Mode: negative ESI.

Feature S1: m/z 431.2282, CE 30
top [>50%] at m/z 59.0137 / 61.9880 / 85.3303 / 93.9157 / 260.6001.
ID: Best ion formula, uncertain: C21H35O9-. This ion alone may not settle the call. Some main peaks are unassigned, so the spectrum may be mixed. Observed at 1586 s.

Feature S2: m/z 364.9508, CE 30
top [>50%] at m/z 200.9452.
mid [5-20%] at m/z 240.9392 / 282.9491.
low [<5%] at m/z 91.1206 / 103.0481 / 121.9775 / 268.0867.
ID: Likely inorganic or metal-containing ion. (p = 0.65). Observed at 1586 s.

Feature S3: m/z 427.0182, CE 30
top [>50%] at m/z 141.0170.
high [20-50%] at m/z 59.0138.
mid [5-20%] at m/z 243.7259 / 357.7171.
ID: Probably not a sample metabolite as such: salt cluster ion, C10H16O11Na5-. This scan alone may not settle the call. (p = 0.91). Observed at 1586 s.

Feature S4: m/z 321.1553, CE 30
top [>50%] at m/z 59.0138 [C2H3O2-] / 141.0168 / 270.7632.
high [20-50%] at m/z 75.0086 [C2H3O3-].
ID: Best ion formula, uncertain: C14H25O8-. (p = 0.86) The spectrum may be mixed. Observed at 1586 s.

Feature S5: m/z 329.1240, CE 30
top [>50%] at m/z 59.0138 [C2H3O2-] / 97.7014.
high [20-50%] at m/z 75.4260 / 143.0723 [C7H11O3-].
ID: Best ion formula, uncertain: C15H21O8-. This scan alone may not settle the call. (p = 0.82) The spectrum may be mixed. Observed at 1587 s.

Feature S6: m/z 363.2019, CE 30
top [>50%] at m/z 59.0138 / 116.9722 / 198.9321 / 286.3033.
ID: Best ion formula, uncertain: C17H31O8-. This scan alone may not settle the call. Some main peaks are unassigned, so the spectrum may be mixed. The spectrum may be mixed. Observed at 1587 s.

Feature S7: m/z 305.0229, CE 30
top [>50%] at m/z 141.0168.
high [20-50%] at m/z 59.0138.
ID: Probably not a sample metabolite as such: salt cluster ion, C8H12O8Na3-. (p = 0.97). Observed at 1587 s.

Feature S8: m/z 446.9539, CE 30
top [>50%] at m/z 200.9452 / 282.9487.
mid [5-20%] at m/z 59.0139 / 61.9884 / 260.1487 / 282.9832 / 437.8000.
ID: Likely inorganic or metal-containing ion. (p = 0.80). Observed at 1587 s.

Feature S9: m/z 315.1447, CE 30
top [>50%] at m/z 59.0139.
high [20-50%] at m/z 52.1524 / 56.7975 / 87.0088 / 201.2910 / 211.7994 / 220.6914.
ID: Best ion formula, uncertain: C15H23O7-. Some main peaks are unassigned, so the spectrum may be mixed. Observed at 1587 s.

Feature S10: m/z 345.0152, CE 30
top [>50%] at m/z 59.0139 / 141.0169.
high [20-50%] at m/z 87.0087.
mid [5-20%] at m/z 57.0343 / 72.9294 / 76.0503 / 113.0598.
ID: Probably not a sample metabolite as such: salt cluster ion, C8H13O9Na4-. (p = 0.79) The spectrum may be mixed. Observed at 1587 s.

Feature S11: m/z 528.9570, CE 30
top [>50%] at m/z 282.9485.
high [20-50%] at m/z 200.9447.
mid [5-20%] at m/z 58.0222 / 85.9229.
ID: Likely inorganic or metal-containing ion. (p = 0.80). Observed at 1587 s.

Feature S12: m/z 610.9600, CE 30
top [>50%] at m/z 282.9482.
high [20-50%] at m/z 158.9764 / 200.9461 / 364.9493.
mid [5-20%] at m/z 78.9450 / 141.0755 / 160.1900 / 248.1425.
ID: Likely inorganic or metal-containing ion. (p = 0.80). Observed at 1588 s.

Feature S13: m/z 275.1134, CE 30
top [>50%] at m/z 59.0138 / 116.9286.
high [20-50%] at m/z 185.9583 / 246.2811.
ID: The ion is C12H19O7-. The spectrum may be mixed. Observed at 1588 s.

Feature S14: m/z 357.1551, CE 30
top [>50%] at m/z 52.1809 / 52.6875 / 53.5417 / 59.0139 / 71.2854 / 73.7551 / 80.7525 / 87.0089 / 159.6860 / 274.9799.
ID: Best ion formula, uncertain: C17H25O8-. Some main peaks are unassigned, so the spectrum may be mixed. The spectrum may be mixed. Observed at 1588 s.

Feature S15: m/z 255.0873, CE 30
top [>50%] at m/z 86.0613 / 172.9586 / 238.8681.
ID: Best ion formula, uncertain: C12H15O6-. This scan alone may not settle the call. The spectrum may be mixed. Observed at 1588 s.

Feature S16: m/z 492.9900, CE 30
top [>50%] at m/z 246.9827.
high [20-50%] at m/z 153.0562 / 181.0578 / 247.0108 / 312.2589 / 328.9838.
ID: Likely inorganic or metal-containing ion. This scan alone may not settle the call. (p = 0.78) The spectrum may be mixed. Observed at 1588 s.

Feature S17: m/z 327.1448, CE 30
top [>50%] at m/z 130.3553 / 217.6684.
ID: Best ion formula, uncertain: C16H23O7-. This scan alone may not settle the call. Some main peaks are unassigned, so the spectrum may be mixed. The spectrum may be mixed. Observed at 1588 s.

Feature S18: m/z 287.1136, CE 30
top [>50%] at m/z 59.0139 [C2H3O2-].
high [20-50%] at m/z 53.1584 / 96.0536 / 287.1118 [C13H19O7- (precursor)].
ID: The ion is C13H19O7-. This scan alone may not settle the call. (p = 0.94). Observed at 1589 s.

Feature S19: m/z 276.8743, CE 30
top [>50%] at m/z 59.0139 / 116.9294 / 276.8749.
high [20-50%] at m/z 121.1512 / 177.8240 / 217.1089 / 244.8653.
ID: Likely inorganic or metal-containing ion. This scan alone may not settle the call. (p = 0.78) The spectrum may be mixed. Observed at 1589 s.

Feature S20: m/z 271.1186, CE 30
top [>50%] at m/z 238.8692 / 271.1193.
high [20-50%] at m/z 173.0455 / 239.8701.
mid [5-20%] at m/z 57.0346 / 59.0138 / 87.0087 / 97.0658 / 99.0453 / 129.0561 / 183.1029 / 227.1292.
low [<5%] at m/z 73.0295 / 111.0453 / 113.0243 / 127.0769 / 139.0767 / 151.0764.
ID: The ion is C13H19O6-. This scan alone may not settle the call. The spectrum may be mixed. Observed at 1589 s.

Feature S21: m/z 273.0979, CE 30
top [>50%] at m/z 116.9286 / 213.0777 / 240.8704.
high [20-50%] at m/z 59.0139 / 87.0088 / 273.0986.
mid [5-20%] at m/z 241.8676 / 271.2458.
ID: The ion is C12H17O7-. This scan alone may not settle the call. The spectrum may be mixed. Observed at 1589 s.

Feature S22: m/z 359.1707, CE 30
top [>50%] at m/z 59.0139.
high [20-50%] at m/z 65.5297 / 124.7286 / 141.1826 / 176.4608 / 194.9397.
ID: Best ion formula, uncertain: C17H27O8-. Some main peaks are unassigned, so the spectrum may be mixed. The spectrum may be mixed. Observed at 1590 s.

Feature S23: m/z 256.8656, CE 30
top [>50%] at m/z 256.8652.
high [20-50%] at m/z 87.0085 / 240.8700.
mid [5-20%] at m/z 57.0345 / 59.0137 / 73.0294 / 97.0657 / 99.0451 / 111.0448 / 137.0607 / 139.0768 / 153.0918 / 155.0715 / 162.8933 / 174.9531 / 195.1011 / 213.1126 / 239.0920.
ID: Not annotated. The spectrum may be mixed. Observed at 1591 s.

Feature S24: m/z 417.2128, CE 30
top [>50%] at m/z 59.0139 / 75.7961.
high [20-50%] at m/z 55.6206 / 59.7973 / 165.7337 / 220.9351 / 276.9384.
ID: The ion is C20H33O9-. This scan alone may not settle the call. Some main peaks are unassigned, so the spectrum may be mixed. The spectrum may be mixed. Observed at 1591 s.

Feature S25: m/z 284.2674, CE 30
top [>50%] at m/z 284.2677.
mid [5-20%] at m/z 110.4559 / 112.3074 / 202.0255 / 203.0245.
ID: Best ion formula, uncertain: C18H35O2-. What was isolated is the M+1 isotope of that ion. Observed at 1591 s.

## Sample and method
Instrument: Thermo Orbitrap ID-X Tribrid
Study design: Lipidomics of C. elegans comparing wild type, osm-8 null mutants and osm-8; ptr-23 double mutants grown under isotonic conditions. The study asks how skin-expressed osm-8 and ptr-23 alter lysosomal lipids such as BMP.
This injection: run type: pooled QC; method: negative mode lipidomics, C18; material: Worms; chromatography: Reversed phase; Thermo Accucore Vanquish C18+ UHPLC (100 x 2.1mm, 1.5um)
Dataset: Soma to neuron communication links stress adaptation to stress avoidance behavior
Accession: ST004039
